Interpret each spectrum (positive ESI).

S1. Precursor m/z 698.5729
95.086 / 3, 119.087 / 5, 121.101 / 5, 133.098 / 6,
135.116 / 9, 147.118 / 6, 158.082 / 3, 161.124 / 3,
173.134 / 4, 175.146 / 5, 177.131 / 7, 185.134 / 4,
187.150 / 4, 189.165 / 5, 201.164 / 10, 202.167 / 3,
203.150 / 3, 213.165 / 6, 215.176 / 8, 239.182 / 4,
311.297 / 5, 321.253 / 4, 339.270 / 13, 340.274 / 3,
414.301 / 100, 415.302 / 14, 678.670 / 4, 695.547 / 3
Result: Best ion formula, uncertain: C44H76NO5+. A better scan would help confirm this. Confidence 0.75. RT = 560 s.
Fragment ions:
  m/z 119.087 C9H11+
  m/z 121.101 C9H13+
  m/z 189.165 C14H21+
  m/z 201.164 C15H21+
  m/z 339.270 C24H35O+
  m/z 414.301 C26H40NO3+
Possible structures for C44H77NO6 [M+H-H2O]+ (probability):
  CCCCCCCCCCCCCCCCCC(=O)OC1CCC2(C)C(CCC3C2CC(O)C2(C)C(C(C)CCC(=O)NCC(=O)O)CCC32)C1 0.22
  other 0.78

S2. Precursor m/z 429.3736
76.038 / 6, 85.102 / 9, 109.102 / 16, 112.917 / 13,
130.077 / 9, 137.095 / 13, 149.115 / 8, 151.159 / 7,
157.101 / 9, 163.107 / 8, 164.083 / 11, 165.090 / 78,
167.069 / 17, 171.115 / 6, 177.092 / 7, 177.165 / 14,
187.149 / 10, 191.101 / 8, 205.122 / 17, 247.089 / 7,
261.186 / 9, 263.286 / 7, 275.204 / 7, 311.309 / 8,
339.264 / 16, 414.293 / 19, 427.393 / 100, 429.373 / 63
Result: The ion is C29H49O2+. A better scan would help confirm this. RT = 558 s

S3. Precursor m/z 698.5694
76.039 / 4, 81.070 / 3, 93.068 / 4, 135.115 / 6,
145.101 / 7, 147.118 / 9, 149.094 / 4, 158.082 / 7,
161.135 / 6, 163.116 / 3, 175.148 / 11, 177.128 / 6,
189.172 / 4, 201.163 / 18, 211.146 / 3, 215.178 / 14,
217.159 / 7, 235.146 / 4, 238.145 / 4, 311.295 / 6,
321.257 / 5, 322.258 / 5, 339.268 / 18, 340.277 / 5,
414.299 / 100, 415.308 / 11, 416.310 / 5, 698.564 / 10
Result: Best ion formula, uncertain: C44H76NO5+. A better scan would help confirm this. RT = 559 s

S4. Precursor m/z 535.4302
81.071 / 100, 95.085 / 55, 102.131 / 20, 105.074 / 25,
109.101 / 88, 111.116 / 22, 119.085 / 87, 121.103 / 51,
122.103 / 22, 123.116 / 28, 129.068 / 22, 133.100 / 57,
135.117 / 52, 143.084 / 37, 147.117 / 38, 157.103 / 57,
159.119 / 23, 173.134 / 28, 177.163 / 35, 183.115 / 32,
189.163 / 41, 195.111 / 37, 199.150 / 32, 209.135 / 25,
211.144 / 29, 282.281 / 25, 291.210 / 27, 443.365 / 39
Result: Best ion formula, uncertain: C40H55+. RT = 565 s

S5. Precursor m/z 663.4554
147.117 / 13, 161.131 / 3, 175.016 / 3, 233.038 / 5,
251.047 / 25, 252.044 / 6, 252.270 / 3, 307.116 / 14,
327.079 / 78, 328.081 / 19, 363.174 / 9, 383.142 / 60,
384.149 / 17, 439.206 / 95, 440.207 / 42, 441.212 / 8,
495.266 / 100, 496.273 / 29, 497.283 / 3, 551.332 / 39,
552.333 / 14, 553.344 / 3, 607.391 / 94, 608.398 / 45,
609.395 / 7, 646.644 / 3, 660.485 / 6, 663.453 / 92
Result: Likely Tris(2,4-di-tert-butylphenyl)phosphate, CC(C)(C)c1ccc(OP(=O)(Oc2ccc(C(C)(C)C)cc2C(C)(C)C)Oc2ccc(C(C)(C)C)cc2C(C)(C)C)c(C(C)(C)C)c1 (C42H63O4P, [M+H]+). Likely class: Organic phosphoric acids and derivatives. Confidence 0.82. RT = 568 s.
Fragment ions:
  m/z 147.117 C11H15+
  m/z 251.047 C12H12O4P+
  m/z 327.079 C18H16O4P+
  m/z 363.174 C27H23O+
  m/z 383.142 C22H24O4P+
  m/z 384.149 C22H25O4P+•
  m/z 495.266 C30H40O4P+
  m/z 496.273 C30H41O4P+•
  m/z 607.391 C38H56O4P+ (C4H8 lost)
  m/z 608.398 C38H57O4P+•
  m/z 663.453 precursor
Possible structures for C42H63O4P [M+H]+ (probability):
  Tris(2,4-di-tert-butylphenyl)phosphate, CC(C)(C)c1ccc(OP(=O)(Oc2ccc(C(C)(C)C)cc2C(C)(C)C)Oc2ccc(C(C)(C)C)cc2C(C)(C)C)c(C(C)(C)C)c1 0.82
  other 0.18

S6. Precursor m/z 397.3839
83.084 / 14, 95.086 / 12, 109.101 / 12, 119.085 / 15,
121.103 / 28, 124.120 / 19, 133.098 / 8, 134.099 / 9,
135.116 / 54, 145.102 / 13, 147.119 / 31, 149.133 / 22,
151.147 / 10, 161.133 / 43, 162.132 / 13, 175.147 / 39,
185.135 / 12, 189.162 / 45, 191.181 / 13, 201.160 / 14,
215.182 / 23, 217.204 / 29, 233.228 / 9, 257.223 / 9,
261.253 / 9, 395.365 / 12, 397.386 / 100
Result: By mass alone: 161.133 C12H17+, 149.133 C11H17+, 145.102 C11H13+, 109.101 C8H13+. RT = 584 s

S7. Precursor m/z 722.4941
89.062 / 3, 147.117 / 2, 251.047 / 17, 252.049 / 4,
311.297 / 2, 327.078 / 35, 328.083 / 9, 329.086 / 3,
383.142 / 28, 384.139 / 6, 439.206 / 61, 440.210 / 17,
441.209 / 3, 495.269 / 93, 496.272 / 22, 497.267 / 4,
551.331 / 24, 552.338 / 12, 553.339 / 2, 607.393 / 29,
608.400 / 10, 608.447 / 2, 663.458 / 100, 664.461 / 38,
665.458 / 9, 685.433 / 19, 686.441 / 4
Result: Best ion formula, uncertain: C44H69NO5P+. RT = 569 s

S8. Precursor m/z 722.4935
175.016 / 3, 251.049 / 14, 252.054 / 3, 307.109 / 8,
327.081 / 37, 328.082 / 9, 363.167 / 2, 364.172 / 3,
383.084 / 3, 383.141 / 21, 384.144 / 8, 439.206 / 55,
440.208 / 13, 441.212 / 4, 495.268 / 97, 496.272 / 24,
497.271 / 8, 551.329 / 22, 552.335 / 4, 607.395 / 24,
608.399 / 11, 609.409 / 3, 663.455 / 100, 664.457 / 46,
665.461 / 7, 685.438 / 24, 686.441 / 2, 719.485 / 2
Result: Best ion formula, uncertain: C44H69NO5P+. RT = 569 s

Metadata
Organism: Homo sapiens
Mass spectrometer: maXis
Preparation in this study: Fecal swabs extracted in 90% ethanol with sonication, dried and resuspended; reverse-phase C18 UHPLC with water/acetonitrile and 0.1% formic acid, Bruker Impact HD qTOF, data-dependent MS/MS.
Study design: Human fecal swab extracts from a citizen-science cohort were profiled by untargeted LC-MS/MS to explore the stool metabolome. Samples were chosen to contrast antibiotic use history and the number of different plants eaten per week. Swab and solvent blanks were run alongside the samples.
Extract: 90% ethanol
Material: feces (swab extract)
Dataset: AMG 500 09202016
Keywords: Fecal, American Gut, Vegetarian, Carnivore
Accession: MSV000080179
